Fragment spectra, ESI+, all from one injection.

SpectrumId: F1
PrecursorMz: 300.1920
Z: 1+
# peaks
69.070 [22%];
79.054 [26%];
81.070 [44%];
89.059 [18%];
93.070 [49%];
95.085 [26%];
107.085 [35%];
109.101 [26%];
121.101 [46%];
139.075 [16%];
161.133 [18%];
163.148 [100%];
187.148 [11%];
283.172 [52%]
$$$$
Best ion formula, uncertain: C19H26NO2+. Confidence 0.59. Eluted at 4.2 min.

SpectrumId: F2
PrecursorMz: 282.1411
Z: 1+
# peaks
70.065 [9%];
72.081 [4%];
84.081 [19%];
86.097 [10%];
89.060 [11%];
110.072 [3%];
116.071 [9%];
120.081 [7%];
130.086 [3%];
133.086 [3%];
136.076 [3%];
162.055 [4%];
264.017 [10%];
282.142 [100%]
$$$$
Small ions: 89.060 C4H9O2+, 86.097 C5H12N+, 84.081 C5H10N+. Commonly read as 89.060 (polyethylene glycol unit), 86.097 (leucine or isoleucine immonium), 84.081 (lysine or pipecolate immonium), though other structures fit. Eluted at 1.6 min.

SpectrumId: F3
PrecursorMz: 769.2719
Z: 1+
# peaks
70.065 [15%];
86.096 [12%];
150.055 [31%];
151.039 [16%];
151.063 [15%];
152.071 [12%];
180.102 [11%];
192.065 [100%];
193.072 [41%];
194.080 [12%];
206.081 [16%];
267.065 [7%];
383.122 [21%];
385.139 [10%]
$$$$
Small ions: 86.096 C5H12N+, 70.065 C4H8N+. Eluted at 3.4 min.

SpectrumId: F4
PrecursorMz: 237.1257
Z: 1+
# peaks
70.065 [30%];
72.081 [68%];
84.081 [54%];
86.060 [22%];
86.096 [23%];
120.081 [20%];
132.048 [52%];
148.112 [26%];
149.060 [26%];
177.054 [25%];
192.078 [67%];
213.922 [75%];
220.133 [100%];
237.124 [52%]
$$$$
Best ion formula, uncertain: C12H17N2O3+. Confidence 0.73. Eluted at 0.7 min.

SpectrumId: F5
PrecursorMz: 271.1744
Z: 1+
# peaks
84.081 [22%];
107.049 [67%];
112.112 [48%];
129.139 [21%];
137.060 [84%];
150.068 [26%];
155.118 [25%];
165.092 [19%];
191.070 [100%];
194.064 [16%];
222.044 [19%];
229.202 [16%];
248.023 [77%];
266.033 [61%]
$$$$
Small ions: 129.139 C7H17N2+, 112.112 C7H14N+, 84.081 C5H10N+. Commonly read as 84.081 (lysine or pipecolate immonium), though other structures fit. Eluted at 2.0 min.

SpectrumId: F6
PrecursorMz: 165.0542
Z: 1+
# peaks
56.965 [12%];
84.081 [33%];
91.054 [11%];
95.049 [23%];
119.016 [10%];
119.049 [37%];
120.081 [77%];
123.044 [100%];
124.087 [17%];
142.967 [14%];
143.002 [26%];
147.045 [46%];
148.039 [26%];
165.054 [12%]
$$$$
Losses from the precursor: C2H2O to 123.044, CH2O2 to 119.049, C2H2O3 to 91.054. Small ions: 91.054 C7H7+. Eluted at 0.4 min.

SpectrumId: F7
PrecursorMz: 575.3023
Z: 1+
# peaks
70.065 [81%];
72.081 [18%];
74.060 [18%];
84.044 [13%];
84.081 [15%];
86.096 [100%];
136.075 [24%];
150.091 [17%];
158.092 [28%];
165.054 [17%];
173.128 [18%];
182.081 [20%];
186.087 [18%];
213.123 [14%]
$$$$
C24H43N6O10+; most likely C24H42N6O10 as [M+H]+. No structure assigned. A better scan would help confirm this. Confidence 0.71. Eluted at 2.3 min.

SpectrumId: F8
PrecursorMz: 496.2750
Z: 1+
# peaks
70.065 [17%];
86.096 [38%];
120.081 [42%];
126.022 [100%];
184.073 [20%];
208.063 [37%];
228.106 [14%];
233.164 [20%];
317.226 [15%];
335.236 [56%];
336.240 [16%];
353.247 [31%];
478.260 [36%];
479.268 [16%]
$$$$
Ion formula C26H42NO6S+; adduct and structure open. Class: Steroids and steroid derivatives. A better scan would help confirm this. Confidence 0.92. Eluted at 3.0 min.
Ranked candidates: CC(CCC(=O)NCCS(=O)(=O)O)C1CCC2C3C(O)CC4CC(=O)CCC4(C)C3CC(O)C12C as [M+H-H2O]+: 0.10; CC(CCC(=O)NCCS(=O)(=O)O)C1CCC2C3C=CC4CC(=O)CCC4(C)C3CC(O)C12C as [M+H]+ (in silico): 0.09; something else: 0.81

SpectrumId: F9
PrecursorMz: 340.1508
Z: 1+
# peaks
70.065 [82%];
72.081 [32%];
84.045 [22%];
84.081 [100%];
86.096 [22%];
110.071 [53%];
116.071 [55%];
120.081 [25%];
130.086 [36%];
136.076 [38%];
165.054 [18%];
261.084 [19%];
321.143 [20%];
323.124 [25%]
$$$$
Ranked ion formulas (unconfirmed): C13H27NO7P+ (93% of fragment height); C15H22N3O6+ (92% of fragment height). Losses from the precursor: NH3 to 323.124. Small ions: 116.071 C5H10NO2+, 84.081 C5H10N+, 70.065 C4H8N+. Commonly read as 84.081 (lysine or pipecolate immonium), 70.065 (proline immonium), though other structures fit. Eluted at 0.5 min.

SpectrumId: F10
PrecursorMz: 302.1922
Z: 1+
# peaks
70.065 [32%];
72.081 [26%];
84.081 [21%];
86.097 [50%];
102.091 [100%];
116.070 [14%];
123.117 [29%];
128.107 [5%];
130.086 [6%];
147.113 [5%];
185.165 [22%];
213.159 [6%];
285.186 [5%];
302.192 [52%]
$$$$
Small ions: 123.117 C9H15+, 86.097 C5H12N+, 70.065 C4H8N+. Commonly read as 86.097 (leucine or isoleucine immonium), 70.065 (proline immonium), though other structures fit. Eluted at 0.8 min.

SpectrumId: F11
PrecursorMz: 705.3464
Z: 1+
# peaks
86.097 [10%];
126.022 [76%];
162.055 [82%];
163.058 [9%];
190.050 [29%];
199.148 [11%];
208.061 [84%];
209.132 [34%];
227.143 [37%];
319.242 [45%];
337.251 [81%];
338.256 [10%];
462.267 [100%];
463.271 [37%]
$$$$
Small ions: 86.097 C5H12N+. Eluted at 4.1 min.

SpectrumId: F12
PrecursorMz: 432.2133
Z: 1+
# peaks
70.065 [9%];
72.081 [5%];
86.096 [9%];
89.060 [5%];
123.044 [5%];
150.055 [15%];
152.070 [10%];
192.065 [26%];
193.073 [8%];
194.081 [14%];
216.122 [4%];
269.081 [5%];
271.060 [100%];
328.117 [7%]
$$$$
Ranked ion formulas (unconfirmed): C22H30N3O6+ (97% of fragment height). Small ions: 86.096 C5H12N+, 72.081 C4H10N+, 70.065 C4H8N+. Eluted at 2.6 min.

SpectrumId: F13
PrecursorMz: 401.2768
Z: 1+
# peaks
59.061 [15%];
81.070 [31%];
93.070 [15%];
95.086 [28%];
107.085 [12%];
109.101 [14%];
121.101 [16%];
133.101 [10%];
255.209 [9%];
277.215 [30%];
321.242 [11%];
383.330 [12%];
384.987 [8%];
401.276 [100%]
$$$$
C22H38N2NaO3+; most likely C22H38N2O3 as [M+Na]+. No structure assigned. This ion alone may not settle the call. Confidence 0.82. Eluted at 4.6 min.

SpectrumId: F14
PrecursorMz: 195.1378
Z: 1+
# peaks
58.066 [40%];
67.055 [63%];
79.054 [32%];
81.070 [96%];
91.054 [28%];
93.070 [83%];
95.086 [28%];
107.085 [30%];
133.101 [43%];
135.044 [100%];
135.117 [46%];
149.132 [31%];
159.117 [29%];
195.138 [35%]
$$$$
Ion formula C12H19O2+; adduct and structure open. Confidence 1.00. Eluted at 3.8 min.

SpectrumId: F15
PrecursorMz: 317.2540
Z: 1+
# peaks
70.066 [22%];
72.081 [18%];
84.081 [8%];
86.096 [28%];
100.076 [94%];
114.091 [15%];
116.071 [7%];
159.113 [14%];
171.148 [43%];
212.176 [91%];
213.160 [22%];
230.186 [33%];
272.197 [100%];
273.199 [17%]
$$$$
Ranked ion formulas (unconfirmed): C15H33N4O3+ (87% of fragment height). Losses from the precursor: C2H7N to 272.197. Small ions: 86.096 C5H12N+, 72.081 C4H10N+, 70.066 C4H8N+. Commonly read as 70.066 (proline immonium), though other structures fit. Eluted at 1.1 min.

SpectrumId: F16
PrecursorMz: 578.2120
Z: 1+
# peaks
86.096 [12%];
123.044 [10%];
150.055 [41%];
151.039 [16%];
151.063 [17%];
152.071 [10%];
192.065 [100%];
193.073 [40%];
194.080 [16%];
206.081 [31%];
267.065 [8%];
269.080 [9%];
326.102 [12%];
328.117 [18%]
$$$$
[M+H]+ of C30H31N3O9; a weak lead is CC(=O)NCCc1ccc2c(c1)OC(c1ccc3c(c1)OC(NC(C)=O)C(c1ccc(O)c(O)c1)O3)C(NC(C)=O)O2 or something close to it. Class: Benzodioxanes. Confidence 0.51. Eluted at 3.0 min.
Ranked candidates for C30H31N3O9 [M+H]+: CC(=O)NCCc1ccc2c(c1)OC(NC(C)=O)C(c1ccc3c(c1)OC(NC(C)=O)C(c1ccc(O)c(O)c1)O3)O2: 0.11; CC(=O)NCCc1ccc2c(c1)OC(c1ccc3c(c1)OC(NC(C)=O)C(c1ccc(O)c(O)c1)O3)C(NC(C)=O)O2: 0.11; CC(=O)NCCc1ccc2c(c1)OC(c1ccc3c(c1)OC(c1ccc(O)c(O)c1)C(NC(C)=O)O3)C(NC(C)=O)O2: 0.11; CC(=O)NCCc1ccc2c(c1)OC(NC(C)=O)C(c1ccc3c(c1)OC(c1ccc(O)c(O)c1)C(NC(C)=O)O3)O2: 0.10; something else: 0.57

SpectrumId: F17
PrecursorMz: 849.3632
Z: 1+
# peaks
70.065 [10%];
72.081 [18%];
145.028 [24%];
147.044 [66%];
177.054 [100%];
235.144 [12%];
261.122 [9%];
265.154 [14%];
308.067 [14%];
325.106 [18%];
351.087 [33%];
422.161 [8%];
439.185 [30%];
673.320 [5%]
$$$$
Best ion formula, uncertain: C47H53N4O11+. Confidence 0.77. Eluted at 3.8 min.

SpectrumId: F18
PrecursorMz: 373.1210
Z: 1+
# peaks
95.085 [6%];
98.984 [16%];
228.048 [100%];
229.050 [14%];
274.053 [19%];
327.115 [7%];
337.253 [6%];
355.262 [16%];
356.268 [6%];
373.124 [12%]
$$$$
C19H21N2O4S+; most likely C19H20N2O4S as [M+H]+. No structure assigned. Confidence 0.74. Eluted at 4.6 min.
Ranked candidates for C19H20N2O4S [M+H]+: CC(C(=O)NC(C(=O)O)C(C)C)c1ccc2oc(-c3cccs3)nc2c1 (in silico): 0.19; something else: 0.81

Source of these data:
Sample origin: Mus musculus
Acquired on: Q Exactive
Study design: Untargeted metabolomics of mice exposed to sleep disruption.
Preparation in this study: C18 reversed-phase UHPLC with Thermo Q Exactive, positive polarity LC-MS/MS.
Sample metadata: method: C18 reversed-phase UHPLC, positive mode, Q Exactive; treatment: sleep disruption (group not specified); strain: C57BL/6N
Study: ONR MouseStudy
